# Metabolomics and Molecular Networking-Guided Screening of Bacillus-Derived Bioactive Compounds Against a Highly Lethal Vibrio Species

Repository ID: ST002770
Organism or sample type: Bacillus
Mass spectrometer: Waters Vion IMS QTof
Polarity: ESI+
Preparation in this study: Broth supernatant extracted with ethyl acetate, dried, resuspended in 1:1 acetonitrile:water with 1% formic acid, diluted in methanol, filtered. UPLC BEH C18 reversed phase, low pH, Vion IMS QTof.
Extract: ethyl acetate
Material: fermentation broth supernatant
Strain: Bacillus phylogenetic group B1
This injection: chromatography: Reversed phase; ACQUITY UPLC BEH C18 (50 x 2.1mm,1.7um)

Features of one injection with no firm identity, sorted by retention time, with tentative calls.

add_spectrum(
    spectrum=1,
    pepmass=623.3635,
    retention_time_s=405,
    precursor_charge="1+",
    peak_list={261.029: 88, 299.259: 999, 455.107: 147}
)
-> Best ion formula, uncertain: C30H55O13+. (p = 0.83).
Fragment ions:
  299.259 C18H35O3+
Ranked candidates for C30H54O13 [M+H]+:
  17-hydroxyoctadec-9-enoic acid 17-O-sophoroside, CC(CCCCCCC=CCCCCCCCC(=O)O)OC1OC(CO)C(O)C(O)C1OC1OC(CO)C(O)C(O)C1O 0.20
  18-hydroxyoctadec-9-enoic acid 18-O-sophoroside, O=C(O)CCCCCCCC=CCCCCCCCCOC1OC(CO)C(O)C(O)C1OC1OC(CO)C(O)C(O)C1O 0.08
  something else 0.72

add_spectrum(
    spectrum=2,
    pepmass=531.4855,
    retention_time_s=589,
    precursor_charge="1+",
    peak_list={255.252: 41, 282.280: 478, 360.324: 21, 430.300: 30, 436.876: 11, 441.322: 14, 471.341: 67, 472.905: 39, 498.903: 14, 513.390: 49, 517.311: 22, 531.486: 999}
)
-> Formula candidates: C34H63N2O2+ (35% of fragment height). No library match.

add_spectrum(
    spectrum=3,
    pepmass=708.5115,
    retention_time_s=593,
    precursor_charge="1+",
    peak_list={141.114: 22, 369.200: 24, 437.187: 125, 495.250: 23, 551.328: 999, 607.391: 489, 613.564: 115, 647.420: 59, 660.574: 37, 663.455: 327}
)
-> Losses from the precursor: C2H7N to 663.455. Formula candidates: C37H76NO7P2+ (75% of fragment height). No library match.

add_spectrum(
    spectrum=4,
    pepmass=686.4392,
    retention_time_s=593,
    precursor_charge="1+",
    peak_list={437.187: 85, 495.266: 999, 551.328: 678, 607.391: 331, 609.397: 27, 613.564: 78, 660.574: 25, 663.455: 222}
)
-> Tentatively Tris(2,4-di-tert-butylphenyl)phosphate, CC(C)(C)c1ccc(OP(=O)(Oc2ccc(C(C)(C)C)cc2C(C)(C)C)Oc2ccc(C(C)(C)C)cc2C(C)(C)C)c(C(C)(C)C)c1 or a related isomer (C42H63O4P, [M+Na]+). What was isolated is the M+1 isotope of that ion. (p = 0.66)

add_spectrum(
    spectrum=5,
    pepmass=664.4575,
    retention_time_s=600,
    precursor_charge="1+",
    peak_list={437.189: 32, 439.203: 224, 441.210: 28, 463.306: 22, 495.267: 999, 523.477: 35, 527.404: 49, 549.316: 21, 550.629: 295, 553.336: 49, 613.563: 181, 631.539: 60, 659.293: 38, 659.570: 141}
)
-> Best ion formula, uncertain: C42H64O4P+. What was isolated is the M+1 isotope of that ion. (p = 0.51)
